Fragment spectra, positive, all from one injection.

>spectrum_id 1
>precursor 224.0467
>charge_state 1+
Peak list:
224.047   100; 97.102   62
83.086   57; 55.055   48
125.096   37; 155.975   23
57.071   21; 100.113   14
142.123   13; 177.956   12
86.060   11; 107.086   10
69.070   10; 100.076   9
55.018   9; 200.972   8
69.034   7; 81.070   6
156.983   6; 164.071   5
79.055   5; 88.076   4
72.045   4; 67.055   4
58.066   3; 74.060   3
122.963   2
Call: Low-mass fragments fit 107.086 C8H11+, 86.060 C4H8NO+, 81.070 C6H9+, 79.055 C6H7+, 72.045 C3H6NO+, 69.070 C5H9+, 69.034 C4H5O+, 67.055 C5H7+, 58.066 C3H8N+, 55.018 C3H3O+. Observed at 376 s.

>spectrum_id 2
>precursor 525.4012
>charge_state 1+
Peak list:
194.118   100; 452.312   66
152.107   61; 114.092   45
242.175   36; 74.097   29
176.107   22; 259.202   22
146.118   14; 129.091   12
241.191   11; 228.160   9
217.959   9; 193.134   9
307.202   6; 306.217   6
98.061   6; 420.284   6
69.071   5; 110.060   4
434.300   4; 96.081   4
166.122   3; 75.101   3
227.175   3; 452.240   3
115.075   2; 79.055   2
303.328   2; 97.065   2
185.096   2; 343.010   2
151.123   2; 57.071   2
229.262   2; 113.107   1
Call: Low-mass fragments fit 152.107 C9H14NO+, 146.118 C7H16NO2+, 129.091 C7H13O2+, 114.092 C6H12NO+, 98.061 C5H8NO+, 74.097 C4H12N+. Formula candidates: C28H53N4O5+ 0.38. Observed at 376 s.

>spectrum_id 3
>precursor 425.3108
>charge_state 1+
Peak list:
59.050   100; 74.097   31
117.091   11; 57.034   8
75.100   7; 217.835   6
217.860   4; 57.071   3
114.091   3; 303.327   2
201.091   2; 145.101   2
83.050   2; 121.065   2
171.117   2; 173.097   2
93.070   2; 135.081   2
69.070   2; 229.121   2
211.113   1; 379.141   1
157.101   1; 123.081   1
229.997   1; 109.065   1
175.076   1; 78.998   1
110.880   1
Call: [M+H]+ of C21H44O8; a weak lead is CC(O)COCC(C)OCC(C)OCC(C)OCC(C)OCC(C)OCC(C)O or something close to it. Likely class: Organooxygen compounds. Observed at 377 s.
Peak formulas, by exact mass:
m/z 57.034 C3H5O+
m/z 59.050 C3H7O+
m/z 117.091 C6H13O2+
Candidates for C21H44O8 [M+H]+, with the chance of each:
PPG (7), CC(O)COC(C)COC(C)COC(C)COC(C)COC(C)COC(C)CO: 30%
CC(O)COCC(C)OCC(C)OCC(C)OCC(C)OCC(C)OCC(C)O: 4%
not listed: 66%

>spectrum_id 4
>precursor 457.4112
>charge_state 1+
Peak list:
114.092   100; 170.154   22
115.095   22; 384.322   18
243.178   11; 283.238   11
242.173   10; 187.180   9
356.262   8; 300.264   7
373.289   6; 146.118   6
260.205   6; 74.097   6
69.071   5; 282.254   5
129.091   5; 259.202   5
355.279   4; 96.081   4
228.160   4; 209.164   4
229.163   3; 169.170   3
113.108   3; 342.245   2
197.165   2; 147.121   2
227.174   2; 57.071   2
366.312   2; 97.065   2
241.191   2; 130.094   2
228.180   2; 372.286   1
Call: Low-mass fragments fit 146.118 C7H16NO2+, 114.092 C6H12NO+, 74.097 C4H12N+, 69.071 C5H9+. Formula candidates: C25H53N4O3+ 0.11. Observed at 377 s.

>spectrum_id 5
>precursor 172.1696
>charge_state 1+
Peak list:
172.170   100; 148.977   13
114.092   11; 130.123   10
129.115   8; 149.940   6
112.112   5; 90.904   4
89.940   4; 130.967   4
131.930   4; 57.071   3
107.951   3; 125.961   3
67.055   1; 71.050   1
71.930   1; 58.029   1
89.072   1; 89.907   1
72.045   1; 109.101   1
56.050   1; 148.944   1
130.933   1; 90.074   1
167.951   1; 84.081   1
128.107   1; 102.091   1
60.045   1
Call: Ion formula C10H22NO+; adduct and structure open. Observed at 378 s.

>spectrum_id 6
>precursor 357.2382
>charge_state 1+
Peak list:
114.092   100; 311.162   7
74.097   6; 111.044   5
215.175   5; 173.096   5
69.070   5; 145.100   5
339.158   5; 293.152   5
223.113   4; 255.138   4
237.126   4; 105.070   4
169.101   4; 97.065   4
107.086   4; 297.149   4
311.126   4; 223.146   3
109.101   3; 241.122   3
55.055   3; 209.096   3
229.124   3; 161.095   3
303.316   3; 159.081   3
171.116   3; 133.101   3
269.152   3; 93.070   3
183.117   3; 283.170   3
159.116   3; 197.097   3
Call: Tentative composition C18H33N2O5+. This ion alone may not settle the call. Observed at 379 s.
Peak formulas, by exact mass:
m/z 69.070 C5H9+
m/z 74.097 C4H12N+
m/z 111.044 C6H7O2+
m/z 114.092 C6H12NO+
m/z 173.096 C12H13O+ (C6H20N2O4 lost)
m/z 215.175 C11H23N2O2+ (C7H10O3 lost)

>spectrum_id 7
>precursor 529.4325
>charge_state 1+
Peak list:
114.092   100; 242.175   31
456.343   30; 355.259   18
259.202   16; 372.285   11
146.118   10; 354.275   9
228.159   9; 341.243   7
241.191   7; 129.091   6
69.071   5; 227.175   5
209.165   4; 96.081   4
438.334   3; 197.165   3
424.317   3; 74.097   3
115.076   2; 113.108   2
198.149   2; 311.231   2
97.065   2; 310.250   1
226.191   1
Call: Low-mass fragments fit 146.118 C7H16NO2+, 129.091 C7H13O2+, 114.092 C6H12NO+, 69.071 C5H9+. Formula candidates: C28H57N4O5+ 0.09. Observed at 379 s.

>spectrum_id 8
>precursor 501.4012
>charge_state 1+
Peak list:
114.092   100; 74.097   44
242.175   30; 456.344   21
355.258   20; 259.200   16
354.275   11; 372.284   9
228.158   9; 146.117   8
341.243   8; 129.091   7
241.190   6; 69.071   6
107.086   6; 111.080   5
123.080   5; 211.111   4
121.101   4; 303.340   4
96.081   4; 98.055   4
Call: Mass differences fit C2H7N to 456.344. Low-mass fragments fit 114.092 C6H12NO+, 107.086 C8H11+, 74.097 C4H12N+, 69.071 C5H9+. Formula candidates: C26H53N4O5+ 0.10. Observed at 379 s.

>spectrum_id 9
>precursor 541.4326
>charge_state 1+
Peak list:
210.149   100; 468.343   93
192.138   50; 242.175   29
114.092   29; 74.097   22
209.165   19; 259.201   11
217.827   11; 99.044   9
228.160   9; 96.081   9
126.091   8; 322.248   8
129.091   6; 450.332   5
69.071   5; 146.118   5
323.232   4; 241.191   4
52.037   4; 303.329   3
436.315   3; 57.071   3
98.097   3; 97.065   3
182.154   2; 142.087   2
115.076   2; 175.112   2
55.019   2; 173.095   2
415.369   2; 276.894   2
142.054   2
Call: Low-mass fragments fit 129.091 C7H13O2+, 126.091 C7H12NO+, 114.092 C6H12NO+, 99.044 C5H7O2+, 96.081 C6H10N+, 74.097 C4H12N+. Observed at 380 s.

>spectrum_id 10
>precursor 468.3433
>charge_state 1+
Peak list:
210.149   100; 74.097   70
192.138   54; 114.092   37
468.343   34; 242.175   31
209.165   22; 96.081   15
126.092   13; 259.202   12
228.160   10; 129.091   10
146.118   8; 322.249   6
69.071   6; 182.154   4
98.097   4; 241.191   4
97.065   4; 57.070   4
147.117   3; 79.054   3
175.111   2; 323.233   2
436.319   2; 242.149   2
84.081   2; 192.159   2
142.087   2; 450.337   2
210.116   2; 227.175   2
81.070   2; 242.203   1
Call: Tentative composition C25H46N3O5+. Observed at 380 s.
Peak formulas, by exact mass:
m/z 69.071 C5H9+
m/z 74.097 C4H12N+
m/z 96.081 C6H10N+
m/z 98.097 C6H12N+
m/z 114.092 C6H12NO+
m/z 126.092 C7H12NO+
m/z 129.091 C7H13O2+
m/z 146.118 C7H16NO2+
m/z 182.154 C11H20NO+
m/z 192.138 C12H18NO+
m/z 209.165 C12H21N2O+
m/z 210.149 C12H20NO2+
m/z 228.160 C12H22NO3+
m/z 241.191 C13H25N2O2+
m/z 242.175 C13H24NO3+
m/z 259.202 C13H27N2O3+
m/z 468.343 C25H46N3O5+ (precursor)

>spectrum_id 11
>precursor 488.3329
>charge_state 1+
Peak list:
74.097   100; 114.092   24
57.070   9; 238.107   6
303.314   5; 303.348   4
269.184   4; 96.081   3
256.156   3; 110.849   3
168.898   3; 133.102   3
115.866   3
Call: Low-mass fragments fit 114.092 C6H12NO+, 74.097 C4H12N+, 57.070 C4H9+. Formula candidates: C24H46N3O7+ 0.23. Observed at 381 s.

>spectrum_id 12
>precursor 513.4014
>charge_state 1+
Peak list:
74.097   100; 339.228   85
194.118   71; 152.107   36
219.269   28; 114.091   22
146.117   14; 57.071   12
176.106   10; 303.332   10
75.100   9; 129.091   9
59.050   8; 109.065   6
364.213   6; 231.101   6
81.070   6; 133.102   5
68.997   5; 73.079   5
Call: Low-mass fragments fit 152.107 C9H14NO+, 133.102 C10H13+, 129.091 C7H13O2+, 114.091 C6H12NO+, 109.065 C7H9O+, 81.070 C6H9+, 74.097 C4H12N+, 59.050 C3H7O+. Formula candidates: C27H53N4O5+ 0.28. Observed at 382 s.

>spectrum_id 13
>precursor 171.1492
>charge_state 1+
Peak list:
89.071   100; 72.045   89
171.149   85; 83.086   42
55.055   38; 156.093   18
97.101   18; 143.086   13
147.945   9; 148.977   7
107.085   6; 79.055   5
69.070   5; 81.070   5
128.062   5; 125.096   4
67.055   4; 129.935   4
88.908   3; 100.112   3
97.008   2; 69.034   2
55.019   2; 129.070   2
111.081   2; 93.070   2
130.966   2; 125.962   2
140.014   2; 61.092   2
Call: C9H19N2O+; most likely C9H18N2O as [M+H]+. No structure assigned. Observed at 382 s.
Peak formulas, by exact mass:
m/z 55.055 C4H7+ (C5H12N2O lost)
m/z 69.070 C5H9+ (C4H10N2O lost)
m/z 72.045 C3H6NO+ (C6H13N lost)
m/z 79.055 C6H7+ (C3H12N2O lost)
m/z 81.070 C6H9+ (C3H10N2O lost)
m/z 83.086 C6H11+ (C3H8N2O lost)
m/z 89.071 C3H9N2O+ (C6H10 lost)
m/z 97.101 C7H13+ (C2H6N2O lost)
m/z 107.085 C8H11+ (CH8N2O lost)
m/z 125.096 C8H13O+ (CH6N2 lost)
m/z 171.149 C9H19N2O+ (precursor)
Candidates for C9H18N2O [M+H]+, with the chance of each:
3-Cyclohexyl-1,1-dimethylurea, CN(C)C(=O)NC1CCCCC1: 48%
not listed: 52%

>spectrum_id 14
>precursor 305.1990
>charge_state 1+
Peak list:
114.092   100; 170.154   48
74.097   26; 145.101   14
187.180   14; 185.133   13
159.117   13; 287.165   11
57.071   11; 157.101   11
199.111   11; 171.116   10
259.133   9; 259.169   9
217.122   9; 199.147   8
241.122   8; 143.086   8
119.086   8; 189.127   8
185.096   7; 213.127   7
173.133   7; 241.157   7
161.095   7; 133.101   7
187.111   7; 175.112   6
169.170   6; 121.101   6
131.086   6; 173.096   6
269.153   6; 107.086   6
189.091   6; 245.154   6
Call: Low-mass fragments fit 173.133 C13H17+, 145.101 C11H13+, 143.086 C11H11+, 133.101 C10H13+, 131.086 C10H11+, 121.101 C9H13+, 119.086 C9H11+, 114.092 C6H12NO+, 107.086 C8H11+, 74.097 C4H12N+. Observed at 382 s.

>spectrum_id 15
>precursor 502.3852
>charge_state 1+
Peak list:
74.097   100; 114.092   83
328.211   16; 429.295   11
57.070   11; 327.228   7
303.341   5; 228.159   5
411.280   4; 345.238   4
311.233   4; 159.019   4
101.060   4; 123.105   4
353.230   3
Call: Low-mass fragments fit 114.092 C6H12NO+, 74.097 C4H12N+, 57.070 C4H9+. Formula candidates: C26H52N3O6+ 0.15. Observed at 383 s.

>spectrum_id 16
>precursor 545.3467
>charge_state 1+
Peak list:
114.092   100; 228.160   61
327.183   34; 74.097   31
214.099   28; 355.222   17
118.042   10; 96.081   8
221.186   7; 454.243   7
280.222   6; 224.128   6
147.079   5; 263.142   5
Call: Low-mass fragments fit 114.092 C6H12NO+, 96.081 C6H10N+, 74.097 C4H12N+. Observed at 384 s.

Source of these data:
Source given for the study: environmental samples
Instrument: Q Exactive
Sample: method: LC-MS/MS positive mode, Q Exactive; setting: CTD cast seawater; material: seawater dissolved organic matter (PPL extract)
Title: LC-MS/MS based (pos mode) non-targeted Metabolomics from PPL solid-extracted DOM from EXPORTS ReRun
Keywords: dom, EXPORTS, Marine Metabolomics
